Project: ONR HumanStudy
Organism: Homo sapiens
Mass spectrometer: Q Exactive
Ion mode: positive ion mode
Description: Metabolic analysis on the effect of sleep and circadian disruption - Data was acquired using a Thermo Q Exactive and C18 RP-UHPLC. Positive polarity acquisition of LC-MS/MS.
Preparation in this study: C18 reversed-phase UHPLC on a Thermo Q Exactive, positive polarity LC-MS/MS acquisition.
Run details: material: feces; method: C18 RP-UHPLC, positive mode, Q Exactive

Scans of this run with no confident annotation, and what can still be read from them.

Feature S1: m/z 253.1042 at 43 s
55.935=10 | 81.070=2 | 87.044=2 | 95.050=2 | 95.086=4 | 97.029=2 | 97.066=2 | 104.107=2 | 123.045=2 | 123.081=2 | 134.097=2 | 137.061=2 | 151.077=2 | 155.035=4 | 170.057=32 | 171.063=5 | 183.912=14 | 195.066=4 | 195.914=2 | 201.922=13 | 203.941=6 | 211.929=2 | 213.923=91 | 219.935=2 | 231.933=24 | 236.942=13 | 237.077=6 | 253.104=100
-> Ion formula probably C11H18NaO5+. This spectrum alone may not be enough to confirm it. Some main peaks are unassigned, so the spectrum may be mixed.

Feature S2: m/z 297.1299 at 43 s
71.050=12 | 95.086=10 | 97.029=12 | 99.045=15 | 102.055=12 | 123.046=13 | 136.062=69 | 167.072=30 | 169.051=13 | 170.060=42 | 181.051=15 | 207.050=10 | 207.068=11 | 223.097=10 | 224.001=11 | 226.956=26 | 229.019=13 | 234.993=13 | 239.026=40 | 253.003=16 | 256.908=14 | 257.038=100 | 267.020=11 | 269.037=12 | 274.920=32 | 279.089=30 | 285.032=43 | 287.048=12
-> Small ions: 102.055 C4H8NO2+, 95.086 C7H11+. Formula: undetermined. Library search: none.

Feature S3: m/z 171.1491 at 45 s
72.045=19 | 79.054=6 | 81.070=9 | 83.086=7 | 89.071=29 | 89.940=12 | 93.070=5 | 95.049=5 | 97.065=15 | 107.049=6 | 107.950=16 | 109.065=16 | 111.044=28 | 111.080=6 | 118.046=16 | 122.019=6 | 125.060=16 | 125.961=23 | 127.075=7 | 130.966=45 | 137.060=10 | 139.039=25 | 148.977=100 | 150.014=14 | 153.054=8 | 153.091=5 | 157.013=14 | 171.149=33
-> Ion formula probably C9H19N2O+. Some main peaks are unassigned, so the spectrum may be mixed.

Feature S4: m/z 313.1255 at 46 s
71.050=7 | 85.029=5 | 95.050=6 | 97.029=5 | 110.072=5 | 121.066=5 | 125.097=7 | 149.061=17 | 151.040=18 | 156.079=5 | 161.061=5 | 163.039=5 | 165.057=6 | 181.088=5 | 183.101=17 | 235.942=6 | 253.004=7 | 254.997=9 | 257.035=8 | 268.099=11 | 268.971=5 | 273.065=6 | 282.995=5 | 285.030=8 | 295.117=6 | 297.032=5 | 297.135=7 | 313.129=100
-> Losses from the precursor: H2O to 295.117. Small ions: 85.029 C4H5O2+. Formula: undetermined. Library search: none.

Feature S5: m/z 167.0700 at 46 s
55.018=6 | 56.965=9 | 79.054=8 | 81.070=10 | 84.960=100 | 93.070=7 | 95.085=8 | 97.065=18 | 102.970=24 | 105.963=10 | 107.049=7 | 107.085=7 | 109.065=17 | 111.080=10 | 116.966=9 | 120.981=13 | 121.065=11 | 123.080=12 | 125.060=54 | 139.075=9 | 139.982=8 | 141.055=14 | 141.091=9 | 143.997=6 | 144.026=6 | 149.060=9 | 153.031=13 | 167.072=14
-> The ion is C9H11O3+.

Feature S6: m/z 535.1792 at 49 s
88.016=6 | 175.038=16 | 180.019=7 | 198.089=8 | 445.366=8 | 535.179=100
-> Likely formula C24H32O12 ([M+Na]+, ion C24H32NaO12+). A better scan would help confirm this.
Peak assignments: 175.038: C10H7O3+; 535.179: precursor

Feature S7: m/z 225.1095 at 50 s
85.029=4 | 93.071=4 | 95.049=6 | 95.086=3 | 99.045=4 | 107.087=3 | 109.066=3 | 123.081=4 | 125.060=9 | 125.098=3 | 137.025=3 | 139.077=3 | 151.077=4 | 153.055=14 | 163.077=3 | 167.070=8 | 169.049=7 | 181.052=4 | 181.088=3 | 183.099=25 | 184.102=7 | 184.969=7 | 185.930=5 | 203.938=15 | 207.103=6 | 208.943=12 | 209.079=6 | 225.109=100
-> Likely formula C10H18O4 ([M+Na]+, ion C10H18NaO4+).

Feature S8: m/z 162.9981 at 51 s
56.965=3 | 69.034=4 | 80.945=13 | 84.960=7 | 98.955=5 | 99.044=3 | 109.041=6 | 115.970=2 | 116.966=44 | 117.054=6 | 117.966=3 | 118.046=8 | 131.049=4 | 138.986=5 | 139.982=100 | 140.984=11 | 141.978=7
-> Likely inorganic or metal-containing ion.

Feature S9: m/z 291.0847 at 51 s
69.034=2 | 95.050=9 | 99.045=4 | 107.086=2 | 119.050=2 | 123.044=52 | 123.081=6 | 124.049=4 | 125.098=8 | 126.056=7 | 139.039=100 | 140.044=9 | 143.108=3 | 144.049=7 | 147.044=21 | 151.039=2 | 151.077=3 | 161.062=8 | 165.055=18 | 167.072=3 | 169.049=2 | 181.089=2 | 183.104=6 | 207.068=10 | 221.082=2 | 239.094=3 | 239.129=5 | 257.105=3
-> [M+H]+ of C15H14O6, probably epicatechin, Oc1cc(O)c2c(c1)OC(c1ccc(O)c(O)c1)C(O)C2. Class: Flavonoids.
Chance of each structure for C15H14O6 [M+H]+: epicatechin, Oc1cc(O)c2c(c1)OC(c1ccc(O)c(O)c1)C(O)C2 (81%); something else (19%)
Peak assignments: 95.050: C6H7O+ (loss of C9H8O5); 123.044: C7H7O2+ (loss of C8H8O4); 139.039: C7H7O3+ (loss of C8H8O3); 147.044: C9H7O2+ (loss of C6H8O4); 165.055: C9H9O3+ (loss of C6H6O3)

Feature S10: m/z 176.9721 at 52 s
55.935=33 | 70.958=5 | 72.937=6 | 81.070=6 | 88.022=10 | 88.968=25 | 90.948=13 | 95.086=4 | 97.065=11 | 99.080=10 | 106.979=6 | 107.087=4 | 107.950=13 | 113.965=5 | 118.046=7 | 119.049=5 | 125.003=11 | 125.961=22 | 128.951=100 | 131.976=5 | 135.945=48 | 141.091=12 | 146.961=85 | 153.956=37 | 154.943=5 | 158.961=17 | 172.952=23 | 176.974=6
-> Likely inorganic or metal-containing ion.

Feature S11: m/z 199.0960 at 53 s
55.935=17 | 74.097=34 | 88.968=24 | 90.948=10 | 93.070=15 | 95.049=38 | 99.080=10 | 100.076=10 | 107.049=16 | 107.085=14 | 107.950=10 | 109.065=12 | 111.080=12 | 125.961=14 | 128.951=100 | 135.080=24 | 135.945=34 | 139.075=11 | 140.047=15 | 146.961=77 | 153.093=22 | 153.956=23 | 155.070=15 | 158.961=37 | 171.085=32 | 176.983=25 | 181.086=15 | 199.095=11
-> The ion is C10H15O4+. A better scan would help confirm this. Some main peaks are unassigned, so the spectrum may be mixed.

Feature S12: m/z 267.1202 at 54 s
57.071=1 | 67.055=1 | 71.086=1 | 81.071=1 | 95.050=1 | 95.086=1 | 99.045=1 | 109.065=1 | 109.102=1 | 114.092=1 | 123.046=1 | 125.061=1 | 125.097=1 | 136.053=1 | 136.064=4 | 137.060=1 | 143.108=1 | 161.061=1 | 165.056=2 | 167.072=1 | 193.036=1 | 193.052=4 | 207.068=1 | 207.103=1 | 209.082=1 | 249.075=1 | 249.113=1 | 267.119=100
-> Small ions: 143.108 C8H15O2+, 125.061 C7H9O2+, 109.102 C8H13+, 95.086 C7H11+, 81.071 C6H9+, 71.086 C5H11+, 67.055 C5H7+, 57.071 C4H9+. Formula: undetermined. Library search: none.

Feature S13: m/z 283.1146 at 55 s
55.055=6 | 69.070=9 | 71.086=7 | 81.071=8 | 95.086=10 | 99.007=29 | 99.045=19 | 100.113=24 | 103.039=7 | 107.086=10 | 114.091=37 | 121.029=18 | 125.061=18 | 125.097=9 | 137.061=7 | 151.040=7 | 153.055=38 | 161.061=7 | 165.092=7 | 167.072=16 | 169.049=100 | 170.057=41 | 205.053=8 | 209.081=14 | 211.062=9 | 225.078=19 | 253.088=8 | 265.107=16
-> Small ions: 125.061 C7H9O2+, 107.086 C8H11+, 103.039 C4H7O3+, 99.045 C5H7O2+, 99.007 C4H3O3+, 95.086 C7H11+, 81.071 C6H9+, 71.086 C5H11+, 69.070 C5H9+, 55.055 C4H7+. Formula: undetermined. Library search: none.

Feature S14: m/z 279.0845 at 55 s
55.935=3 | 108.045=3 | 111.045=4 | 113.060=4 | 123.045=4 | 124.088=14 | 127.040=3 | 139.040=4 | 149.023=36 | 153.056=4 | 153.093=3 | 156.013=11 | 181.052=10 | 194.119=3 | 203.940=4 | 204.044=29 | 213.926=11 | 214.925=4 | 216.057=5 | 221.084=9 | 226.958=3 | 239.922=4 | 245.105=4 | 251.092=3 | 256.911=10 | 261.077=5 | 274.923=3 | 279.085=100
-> Ion formula probably C12H16NaO6+. This ion alone may not settle the call.

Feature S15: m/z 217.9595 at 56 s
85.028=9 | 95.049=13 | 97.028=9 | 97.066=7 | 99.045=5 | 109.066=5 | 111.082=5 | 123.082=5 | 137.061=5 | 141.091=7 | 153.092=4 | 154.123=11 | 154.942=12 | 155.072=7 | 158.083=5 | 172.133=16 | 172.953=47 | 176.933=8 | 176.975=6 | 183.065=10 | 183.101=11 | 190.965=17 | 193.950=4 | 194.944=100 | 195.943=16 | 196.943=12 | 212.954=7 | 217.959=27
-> Reads as iron adduct ion (FeC8H6N2S+).

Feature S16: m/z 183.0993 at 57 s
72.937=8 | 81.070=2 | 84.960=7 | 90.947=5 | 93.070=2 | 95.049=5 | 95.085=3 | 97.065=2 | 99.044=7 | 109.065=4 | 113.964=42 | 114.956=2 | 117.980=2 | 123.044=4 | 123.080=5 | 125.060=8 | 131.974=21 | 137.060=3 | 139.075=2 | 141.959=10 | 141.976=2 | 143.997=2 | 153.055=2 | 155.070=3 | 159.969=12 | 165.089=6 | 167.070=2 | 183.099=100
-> Ion formula probably C6H11N6O+. A better scan would help confirm this.

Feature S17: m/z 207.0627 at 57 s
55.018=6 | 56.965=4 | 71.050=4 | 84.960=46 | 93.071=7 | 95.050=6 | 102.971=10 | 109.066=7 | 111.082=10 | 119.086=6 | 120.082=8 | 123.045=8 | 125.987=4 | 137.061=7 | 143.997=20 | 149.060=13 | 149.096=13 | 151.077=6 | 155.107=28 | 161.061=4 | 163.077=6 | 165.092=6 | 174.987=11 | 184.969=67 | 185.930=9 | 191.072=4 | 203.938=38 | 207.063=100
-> Small ions: 111.082 C7H11O+, 109.066 C7H9O+, 95.050 C6H7O+, 93.071 C7H9+, 55.018 C3H3O+. Formula: undetermined. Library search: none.

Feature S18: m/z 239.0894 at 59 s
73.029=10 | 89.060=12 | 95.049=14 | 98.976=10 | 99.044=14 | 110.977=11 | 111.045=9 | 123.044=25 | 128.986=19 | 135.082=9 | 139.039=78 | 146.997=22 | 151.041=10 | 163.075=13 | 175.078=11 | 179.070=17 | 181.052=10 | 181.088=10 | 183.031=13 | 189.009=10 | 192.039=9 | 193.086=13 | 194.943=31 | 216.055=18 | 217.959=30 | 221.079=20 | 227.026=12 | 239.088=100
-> Ion formula probably C10H16NaO5+.

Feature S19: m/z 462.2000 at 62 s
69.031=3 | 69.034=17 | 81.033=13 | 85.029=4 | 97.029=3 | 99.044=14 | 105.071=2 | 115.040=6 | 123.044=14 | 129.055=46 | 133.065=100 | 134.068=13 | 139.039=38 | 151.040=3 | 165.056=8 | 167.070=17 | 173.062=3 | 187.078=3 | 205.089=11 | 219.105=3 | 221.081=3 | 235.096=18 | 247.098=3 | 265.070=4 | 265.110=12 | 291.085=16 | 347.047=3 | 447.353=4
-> Ion formula probably C20H32NO11+. A better scan would help confirm this.
Peak assignments: 69.034: C4H5O+; 81.033: C5H5O+; 85.029: C4H5O2+; 99.044: C5H7O2+; 115.040: C5H7O3+; 123.044: C7H7O2+; 129.055: C6H9O3+; 133.065: C9H9O+; 139.039: C7H7O3+; 167.070: C9H11O3+; 235.096: C13H15O4+
